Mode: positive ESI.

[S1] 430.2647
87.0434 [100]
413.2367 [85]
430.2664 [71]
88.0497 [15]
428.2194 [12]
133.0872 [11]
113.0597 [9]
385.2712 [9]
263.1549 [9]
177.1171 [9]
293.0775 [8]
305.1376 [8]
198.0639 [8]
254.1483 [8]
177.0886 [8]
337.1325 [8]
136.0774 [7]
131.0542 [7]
C18H40NO10+; most likely C18H36O10 as [M+NH4]+. No structure assigned. This scan alone may not settle the call. Retention 2.9 min.
Possible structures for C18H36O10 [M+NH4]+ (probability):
- CC(=O)OCCOCCOCCOCCOCCOCCOCCOCCO (in silico), p=0.16
- not listed, p=0.84
Fragment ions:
- 430.2664 = precursor
- 413.2367 = C18H37O10+ (NH3 lost)
- 113.0597 = C6H9O2+
- 87.0434 = C4H7O2+

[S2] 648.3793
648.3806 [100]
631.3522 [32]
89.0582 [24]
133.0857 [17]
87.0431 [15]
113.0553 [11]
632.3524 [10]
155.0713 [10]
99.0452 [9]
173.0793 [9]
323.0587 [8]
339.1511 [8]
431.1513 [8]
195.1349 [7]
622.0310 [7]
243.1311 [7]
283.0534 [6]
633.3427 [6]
Composition C28H58NO15+; not identified further. This scan alone may not settle the call. Retention 2.9 min.

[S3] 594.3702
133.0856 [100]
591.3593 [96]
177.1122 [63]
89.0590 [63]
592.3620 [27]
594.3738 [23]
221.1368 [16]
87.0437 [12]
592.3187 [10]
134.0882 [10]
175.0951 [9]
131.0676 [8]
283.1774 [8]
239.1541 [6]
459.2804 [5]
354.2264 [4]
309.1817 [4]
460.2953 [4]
C25H56NO14+; most likely C25H52O14 as [M+NH4]+. No structure assigned. Likely class: Organooxygen compounds. Retention 3.0 min.
Possible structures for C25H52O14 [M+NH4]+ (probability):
- OCCOCCOCCOCCOCCOCCOCCOCCOCCOCCOCCOCCOCO (in silico), p=0.08
- OCCOCCOCCOCCOCCOCCOCCOCCOCCOCCOCCOCC(O)CO (in silico), p=0.05
- not listed, p=0.87
Fragment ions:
- 594.3738 = precursor
- 459.2804 = C20H43O11+
- 221.1368 = C10H21O5+
- 177.1122 = C8H17O4+
- 175.0951 = C8H15O4+
- 133.0856 = C6H13O3+
- 89.0590 = C4H9O2+
- 87.0437 = C4H7O2+

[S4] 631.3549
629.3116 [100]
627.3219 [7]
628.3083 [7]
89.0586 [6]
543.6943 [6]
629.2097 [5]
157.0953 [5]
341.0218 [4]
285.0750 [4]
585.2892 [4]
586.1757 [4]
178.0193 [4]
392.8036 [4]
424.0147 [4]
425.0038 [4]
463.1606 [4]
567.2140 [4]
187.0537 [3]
Tentative composition C28H55O15+. This scan alone may not settle the call. Some main peaks are unassigned, so the spectrum may be mixed. Retention 3.0 min.

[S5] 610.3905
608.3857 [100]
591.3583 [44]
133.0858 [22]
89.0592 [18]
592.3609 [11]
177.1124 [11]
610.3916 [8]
Low-mass fragments fit 133.0858 C6H13O3+, 89.0592 C4H9O2+. Retention 3.0 min.

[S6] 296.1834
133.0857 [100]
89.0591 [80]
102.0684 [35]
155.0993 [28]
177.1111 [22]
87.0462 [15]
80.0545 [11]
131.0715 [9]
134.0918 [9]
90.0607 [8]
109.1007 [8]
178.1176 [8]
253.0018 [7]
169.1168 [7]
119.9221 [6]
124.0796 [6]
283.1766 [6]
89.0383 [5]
Low-mass fragments fit 109.1007 C8H13+, 89.0591 C4H9O2+, 89.0383 C7H5+. Retention 3.0 min.

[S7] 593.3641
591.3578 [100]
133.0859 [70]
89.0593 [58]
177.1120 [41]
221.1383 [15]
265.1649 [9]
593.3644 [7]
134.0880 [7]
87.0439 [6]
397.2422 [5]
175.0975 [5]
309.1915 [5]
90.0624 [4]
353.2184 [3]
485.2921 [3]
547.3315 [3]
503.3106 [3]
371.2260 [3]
Low-mass fragments fit 133.0859 C6H13O3+, 89.0593 C4H9O2+, 87.0439 C4H7O2+. Retention 3.0 min.

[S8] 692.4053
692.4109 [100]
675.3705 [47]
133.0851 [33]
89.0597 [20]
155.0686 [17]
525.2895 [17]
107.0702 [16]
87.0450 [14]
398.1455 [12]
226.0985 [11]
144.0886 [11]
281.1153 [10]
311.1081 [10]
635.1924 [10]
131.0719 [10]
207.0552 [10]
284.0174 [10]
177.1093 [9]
Low-mass fragments fit 107.0702 C4H11O3+, 89.0597 C4H9O2+. Retention 3.0 min.

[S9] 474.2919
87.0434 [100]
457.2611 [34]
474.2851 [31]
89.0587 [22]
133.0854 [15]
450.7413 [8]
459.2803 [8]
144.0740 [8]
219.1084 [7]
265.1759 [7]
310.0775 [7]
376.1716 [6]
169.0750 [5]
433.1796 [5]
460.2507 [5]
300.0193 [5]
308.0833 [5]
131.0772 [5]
C20H44NO11+; most likely C20H40O11 as [M+NH4]+. No structure assigned. Likely class: Organooxygen compounds. This scan alone may not settle the call. Retention 3.0 min.
Possible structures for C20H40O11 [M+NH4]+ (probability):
- CC(=O)OCCOCCOCCOCCOCCOCCOCCOCCOCCO (in silico), p=0.18
- not listed, p=0.82
Fragment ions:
- 474.2851 = precursor
- 457.2611 = C20H41O11+ (NH3 lost)
- 133.0854 = C6H13O3+
- 89.0587 = C4H9O2+
- 87.0434 = C4H7O2+

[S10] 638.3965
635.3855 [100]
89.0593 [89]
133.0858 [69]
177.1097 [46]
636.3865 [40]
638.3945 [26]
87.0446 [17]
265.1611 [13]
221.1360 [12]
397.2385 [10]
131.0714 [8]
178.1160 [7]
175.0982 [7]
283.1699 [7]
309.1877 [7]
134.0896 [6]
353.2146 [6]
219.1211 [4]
C27H60NO15+; most likely C27H56O15 as [M+NH4]+. No structure assigned. Retention 3.0 min.

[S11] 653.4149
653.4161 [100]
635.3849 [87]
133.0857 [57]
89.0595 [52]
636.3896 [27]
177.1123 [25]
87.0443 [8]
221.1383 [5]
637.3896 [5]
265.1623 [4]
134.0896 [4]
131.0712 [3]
Low-mass fragments fit 89.0595 C4H9O2+, 87.0443 C4H7O2+. Retention 3.0 min.

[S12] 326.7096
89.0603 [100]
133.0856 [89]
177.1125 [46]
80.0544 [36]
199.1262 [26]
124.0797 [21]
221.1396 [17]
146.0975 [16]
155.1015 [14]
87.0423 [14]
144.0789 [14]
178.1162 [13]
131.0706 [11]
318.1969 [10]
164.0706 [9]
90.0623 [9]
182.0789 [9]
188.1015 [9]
Low-mass fragments fit 89.0603 C4H9O2+. Retention 3.0 min.

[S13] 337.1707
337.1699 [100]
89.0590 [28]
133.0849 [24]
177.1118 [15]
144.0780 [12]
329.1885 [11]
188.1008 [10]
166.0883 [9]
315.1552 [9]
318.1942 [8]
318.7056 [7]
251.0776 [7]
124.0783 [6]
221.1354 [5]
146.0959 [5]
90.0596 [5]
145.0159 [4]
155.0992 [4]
Low-mass fragments fit 146.0959 C10H12N+, 89.0590 C4H9O2+. Retention 3.1 min.

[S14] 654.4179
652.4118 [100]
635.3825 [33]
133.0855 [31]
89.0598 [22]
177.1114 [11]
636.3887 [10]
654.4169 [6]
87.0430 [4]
Tentatively HO-PEG14-OH, OCCOCCOCCOCCOCCOCCOCCOCCOCCOCCOCCOCCOCCOCCO or a related isomer (C28H58O15, [M+NH4]+). What was isolated is the M+2 isotope of that ion. Retention 3.1 min.

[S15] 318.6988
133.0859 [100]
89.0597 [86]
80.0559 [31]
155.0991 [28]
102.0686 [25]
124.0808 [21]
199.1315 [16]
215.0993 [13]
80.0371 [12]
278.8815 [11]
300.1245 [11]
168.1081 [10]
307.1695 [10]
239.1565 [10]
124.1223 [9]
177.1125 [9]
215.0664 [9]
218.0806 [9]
Low-mass fragments fit 89.0597 C4H9O2+. Retention 3.1 min.

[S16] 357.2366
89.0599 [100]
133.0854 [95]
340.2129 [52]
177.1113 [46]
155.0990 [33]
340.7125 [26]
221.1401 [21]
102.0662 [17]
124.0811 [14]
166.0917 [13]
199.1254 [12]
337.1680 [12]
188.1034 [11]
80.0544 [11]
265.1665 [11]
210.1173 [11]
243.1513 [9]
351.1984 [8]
Tentative formulas, best first: C18H33N2O5+ (49% of fragment height). The first would be C18H32N2O5 as [M+H]+. Low-mass fragments fit 89.0599 C4H9O2+. Retention 3.1 min.

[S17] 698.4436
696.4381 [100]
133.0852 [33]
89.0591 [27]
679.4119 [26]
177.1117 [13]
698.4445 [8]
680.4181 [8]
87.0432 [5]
[M+NH4]+ of C30H62O16; best candidate, uncertain: HO-PEG15-OH, OCCOCCOCCOCCOCCOCCOCCOCCOCCOCCOCCOCCOCCOCCOCCO. What was isolated is the M+2 isotope of that ion. Retention 3.1 min.

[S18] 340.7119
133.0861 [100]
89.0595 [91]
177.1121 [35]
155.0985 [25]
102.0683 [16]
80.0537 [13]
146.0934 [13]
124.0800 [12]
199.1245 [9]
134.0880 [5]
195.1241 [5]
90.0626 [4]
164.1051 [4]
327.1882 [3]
Low-mass fragments fit 133.0861 C6H13O3+, 89.0595 C4H9O2+. Retention 3.1 min.

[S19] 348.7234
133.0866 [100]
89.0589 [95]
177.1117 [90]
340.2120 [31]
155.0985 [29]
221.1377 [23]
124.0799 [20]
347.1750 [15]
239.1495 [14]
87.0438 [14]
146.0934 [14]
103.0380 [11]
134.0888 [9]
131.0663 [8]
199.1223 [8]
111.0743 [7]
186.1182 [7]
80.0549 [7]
Low-mass fragments fit 133.0866 C6H13O3+, 103.0380 C4H7O3+, 89.0589 C4H9O2+, 87.0438 C4H7O2+. Retention 3.1 min.

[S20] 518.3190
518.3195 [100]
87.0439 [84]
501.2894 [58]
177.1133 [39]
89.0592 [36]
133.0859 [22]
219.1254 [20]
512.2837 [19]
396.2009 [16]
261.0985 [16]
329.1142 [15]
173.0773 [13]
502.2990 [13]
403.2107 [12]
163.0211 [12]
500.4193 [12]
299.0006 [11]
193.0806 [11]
Tentative composition C22H48NO12+. This scan alone may not settle the call. Retention 3.1 min.

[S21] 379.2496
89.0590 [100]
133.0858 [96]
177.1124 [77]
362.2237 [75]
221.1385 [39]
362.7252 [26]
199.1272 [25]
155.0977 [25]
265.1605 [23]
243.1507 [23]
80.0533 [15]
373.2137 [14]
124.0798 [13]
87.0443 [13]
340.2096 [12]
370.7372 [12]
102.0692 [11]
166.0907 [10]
Tentative composition C22H35O5+. This scan alone may not settle the call. Retention 3.2 min.
Fragment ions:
- 87.0443 = C4H7O2+

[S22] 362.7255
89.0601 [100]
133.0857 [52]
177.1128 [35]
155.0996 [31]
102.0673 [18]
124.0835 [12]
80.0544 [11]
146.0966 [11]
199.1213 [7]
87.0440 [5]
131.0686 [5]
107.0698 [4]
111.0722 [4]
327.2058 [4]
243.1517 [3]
Low-mass fragments fit 146.0966 C10H12N+, 89.0601 C4H9O2+, 87.0440 C4H7O2+. Retention 3.2 min.

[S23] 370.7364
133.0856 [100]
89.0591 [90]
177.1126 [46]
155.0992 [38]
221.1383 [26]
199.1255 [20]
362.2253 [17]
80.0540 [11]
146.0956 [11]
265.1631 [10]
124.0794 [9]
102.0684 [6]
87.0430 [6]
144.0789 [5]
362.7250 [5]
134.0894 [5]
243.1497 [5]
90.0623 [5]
Low-mass fragments fit 146.0956 C10H12N+, 89.0591 C4H9O2+, 87.0430 C4H7O2+. Retention 3.2 min.

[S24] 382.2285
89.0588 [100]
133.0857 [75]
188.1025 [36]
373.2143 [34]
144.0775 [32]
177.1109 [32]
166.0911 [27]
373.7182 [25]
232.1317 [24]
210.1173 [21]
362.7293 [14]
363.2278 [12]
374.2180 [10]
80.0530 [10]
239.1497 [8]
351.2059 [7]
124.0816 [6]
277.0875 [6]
Low-mass fragments fit 89.0588 C4H9O2+. Retention 3.2 min.

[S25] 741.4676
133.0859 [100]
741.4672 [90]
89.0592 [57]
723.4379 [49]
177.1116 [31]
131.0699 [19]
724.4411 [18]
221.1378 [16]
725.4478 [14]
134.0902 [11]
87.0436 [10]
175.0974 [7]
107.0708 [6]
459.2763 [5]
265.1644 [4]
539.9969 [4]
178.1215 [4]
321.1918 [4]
Low-mass fragments fit 133.0859 C6H13O3+, 107.0708 C4H11O3+, 89.0592 C4H9O2+, 87.0436 C4H7O2+. Retention 3.2 min.

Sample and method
Source: Homo sapiens
MS platform: maXis impact HD
Extract: 90% ethanol-water
Material: stool (fecal swab)
Method: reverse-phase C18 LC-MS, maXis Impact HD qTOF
Study: American Gut Phase 1 - Metabolomics
Tags: human, stool, fecal, metabolome
Repository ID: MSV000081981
